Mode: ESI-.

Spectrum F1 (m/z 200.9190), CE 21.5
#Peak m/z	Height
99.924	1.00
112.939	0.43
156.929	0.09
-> Reads as inorganic or metal-containing ion. Confidence 0.80. The spectrum may be mixed. Retention 315 s.

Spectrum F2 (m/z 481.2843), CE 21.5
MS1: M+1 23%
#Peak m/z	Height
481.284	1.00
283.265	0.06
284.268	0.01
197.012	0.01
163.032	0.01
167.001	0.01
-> Candidate ion formulas, none certain: C25H42N2O5P- (82% of fragment height). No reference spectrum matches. Retention 296 s.

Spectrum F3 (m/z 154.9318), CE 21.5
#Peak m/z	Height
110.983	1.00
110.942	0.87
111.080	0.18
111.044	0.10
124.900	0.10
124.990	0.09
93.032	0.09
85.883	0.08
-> Reads as inorganic or metal-containing ion. Confidence 0.80. Retention 316 s.

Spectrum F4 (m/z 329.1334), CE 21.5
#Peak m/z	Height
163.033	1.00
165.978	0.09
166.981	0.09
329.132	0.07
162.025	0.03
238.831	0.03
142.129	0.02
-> Ion C18H21N2O2S-, likely [M-H]- of C18H22N2O2S; structure open. Confidence 0.72. Retention 310 s.
Peak formulas, by exact mass: m/z 163.033 C8H7N2S-; m/z 329.132 C18H21N2O2S- (precursor)

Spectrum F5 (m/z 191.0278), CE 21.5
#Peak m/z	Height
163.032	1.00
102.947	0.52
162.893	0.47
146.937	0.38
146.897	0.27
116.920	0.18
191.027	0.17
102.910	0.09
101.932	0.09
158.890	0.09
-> Reads as inorganic or metal-containing ion. Confidence 0.80. The spectrum may be mixed. Retention 326 s.

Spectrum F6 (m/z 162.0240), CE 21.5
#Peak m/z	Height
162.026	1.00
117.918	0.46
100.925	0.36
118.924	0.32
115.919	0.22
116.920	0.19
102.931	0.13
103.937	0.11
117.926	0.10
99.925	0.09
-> Reads as inorganic or metal-containing ion. Confidence 0.80. Retention 327 s.

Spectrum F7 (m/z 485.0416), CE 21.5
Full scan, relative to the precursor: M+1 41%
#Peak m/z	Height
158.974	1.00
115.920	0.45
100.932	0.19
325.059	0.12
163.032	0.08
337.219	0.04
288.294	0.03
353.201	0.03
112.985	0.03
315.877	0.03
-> Reads as inorganic or metal-containing ion. Confidence 0.80. Retention 290 s.

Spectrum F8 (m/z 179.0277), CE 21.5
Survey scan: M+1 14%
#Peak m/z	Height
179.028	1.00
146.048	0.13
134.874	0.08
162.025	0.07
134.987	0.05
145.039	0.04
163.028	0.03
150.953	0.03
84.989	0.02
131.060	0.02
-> Precursor loses H2S to 145.039. No formula scored well. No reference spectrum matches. Retention 320 s.

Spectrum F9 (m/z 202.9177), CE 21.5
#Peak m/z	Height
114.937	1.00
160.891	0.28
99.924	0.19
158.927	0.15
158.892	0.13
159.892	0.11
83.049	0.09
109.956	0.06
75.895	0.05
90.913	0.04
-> Reads as inorganic or metal-containing ion. Confidence 0.80. Retention 292 s.

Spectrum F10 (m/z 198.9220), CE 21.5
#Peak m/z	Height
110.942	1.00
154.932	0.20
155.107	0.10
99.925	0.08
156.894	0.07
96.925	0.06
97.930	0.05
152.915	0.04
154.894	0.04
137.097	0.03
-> Reads as inorganic or metal-containing ion. Confidence 0.80. Retention 290 s.

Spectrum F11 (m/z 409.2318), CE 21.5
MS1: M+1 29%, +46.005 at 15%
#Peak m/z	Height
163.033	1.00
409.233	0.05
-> Candidate ion formulas, none certain: C19H32F3N2O4- (56% of fragment height). If right, neutral C19H33F3N2O4, [M-H]-. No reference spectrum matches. Retention 328 s.

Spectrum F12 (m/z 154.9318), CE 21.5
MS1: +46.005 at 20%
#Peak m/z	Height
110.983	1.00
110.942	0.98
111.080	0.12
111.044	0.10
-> Reads as inorganic or metal-containing ion. Confidence 0.80. Retention 295 s.

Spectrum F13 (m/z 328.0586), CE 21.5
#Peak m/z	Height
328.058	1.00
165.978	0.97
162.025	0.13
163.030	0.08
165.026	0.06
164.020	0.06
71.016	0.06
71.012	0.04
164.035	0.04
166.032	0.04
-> Ion C16H14N3OS2-, likely [M-H]- of C16H15N3OS2; structure open. Confidence 0.74. Retention 334 s.
Peak formulas, by exact mass: m/z 162.025 C8H6N2S-•; m/z 165.978 C7H4NS2-; m/z 328.058 C16H14N3OS2- (precursor)

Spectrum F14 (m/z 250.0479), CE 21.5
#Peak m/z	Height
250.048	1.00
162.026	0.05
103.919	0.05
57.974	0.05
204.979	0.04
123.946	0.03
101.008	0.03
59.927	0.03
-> Reads as inorganic or metal-containing ion. Confidence 0.80. The spectrum may be mixed. Retention 342 s.

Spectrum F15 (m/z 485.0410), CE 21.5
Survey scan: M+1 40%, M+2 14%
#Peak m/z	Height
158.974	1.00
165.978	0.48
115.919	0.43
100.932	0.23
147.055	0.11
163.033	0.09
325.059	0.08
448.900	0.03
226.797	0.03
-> Reads as inorganic or metal-containing ion. Confidence 0.80. Retention 335 s.

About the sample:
Organism: Solanum lycopersicum
Mass spectrometer: Thermo Q Exactive Plus Orbitrap
Preparation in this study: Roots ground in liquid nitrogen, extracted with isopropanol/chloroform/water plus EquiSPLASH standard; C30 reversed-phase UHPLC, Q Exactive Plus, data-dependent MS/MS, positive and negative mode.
Material: roots
Extract: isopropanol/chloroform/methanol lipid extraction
Method: C30 reversed phase, negative mode
Treatment: control (no waterlogging)
Strain: Moneymaker
Study: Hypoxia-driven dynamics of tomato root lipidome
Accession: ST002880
